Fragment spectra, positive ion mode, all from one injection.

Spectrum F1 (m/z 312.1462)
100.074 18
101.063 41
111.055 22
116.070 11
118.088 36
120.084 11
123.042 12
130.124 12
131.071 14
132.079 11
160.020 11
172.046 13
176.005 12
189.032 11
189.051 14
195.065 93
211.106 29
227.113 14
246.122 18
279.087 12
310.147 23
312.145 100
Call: Fragments with one fitting formula: 131.071 C6H11O3+, 130.124 C7H16NO+. Retention 1.9 min.

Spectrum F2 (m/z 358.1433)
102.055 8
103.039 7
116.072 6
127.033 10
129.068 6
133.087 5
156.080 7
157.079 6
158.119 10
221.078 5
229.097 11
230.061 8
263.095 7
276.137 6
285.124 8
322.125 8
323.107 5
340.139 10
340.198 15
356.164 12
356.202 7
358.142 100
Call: Losses from the precursor: H2O + NH3 to 323.107. Fragments with one fitting formula: 158.119 C8H16NO2+, 116.072 C5H10NO2+, 103.039 C4H7O3+, 102.055 C4H8NO2+. Retention 2.3 min.

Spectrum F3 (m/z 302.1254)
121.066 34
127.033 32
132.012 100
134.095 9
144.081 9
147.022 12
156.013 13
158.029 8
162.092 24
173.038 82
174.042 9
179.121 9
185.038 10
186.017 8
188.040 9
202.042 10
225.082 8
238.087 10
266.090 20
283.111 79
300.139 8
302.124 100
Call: Fragments with one fitting formula: 144.081 C10H10N+, 121.066 C8H9O+. Retention 2.0 min.

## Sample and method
Species: Homo sapiens
Acquired on: maXis
Study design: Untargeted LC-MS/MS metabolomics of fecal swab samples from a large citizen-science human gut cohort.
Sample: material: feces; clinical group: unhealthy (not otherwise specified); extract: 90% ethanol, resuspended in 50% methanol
Project: AmericanGut3K dataset
